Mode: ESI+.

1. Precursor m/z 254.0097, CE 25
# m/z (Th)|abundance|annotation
83.0605|2|
84.0810|2|
174.0528|100|C8H9NNaO2+ (loss of SO3)
192.0635|3|
208.0457|3|
212.1397|2|
226.0013|3|
254.0098|8|C8H9NNaO5S+ (precursor)
Interpretation: [M+Na]+ of C8H9NO5S, probably Paracetamol sulfate, CC(=O)Nc1ccc(OS(=O)(=O)O)cc1. Confidence 0.76.
Structure candidates for C8H9NO5S [M+Na]+, most likely first: Paracetamol sulfate, CC(=O)Nc1ccc(OS(=O)(=O)O)cc1, p=0.76 | Captan SO3, O=C1N=C(OS(=O)(=O)O)C2CC=CCC12, p=0.04 | other, p=0.20

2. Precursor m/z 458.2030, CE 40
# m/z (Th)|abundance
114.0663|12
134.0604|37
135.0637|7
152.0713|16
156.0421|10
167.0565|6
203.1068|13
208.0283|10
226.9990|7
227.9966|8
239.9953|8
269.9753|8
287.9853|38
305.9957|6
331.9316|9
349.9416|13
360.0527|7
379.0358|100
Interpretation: Low-mass fragments fit 167.0565 C6H7N4O2+, 152.0713 C8H10NO2+, 114.0663 C4H8N3O+. No formula scored well. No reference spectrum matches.

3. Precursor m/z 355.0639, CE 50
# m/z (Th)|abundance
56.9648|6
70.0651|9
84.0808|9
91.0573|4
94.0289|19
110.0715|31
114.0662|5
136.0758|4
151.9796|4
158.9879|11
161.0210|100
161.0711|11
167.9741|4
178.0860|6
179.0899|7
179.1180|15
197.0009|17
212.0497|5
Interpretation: Ion formula probably C13H16NaO10+. A better scan would help confirm this.

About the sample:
Species named by the depositors: Homo sapiens
Study: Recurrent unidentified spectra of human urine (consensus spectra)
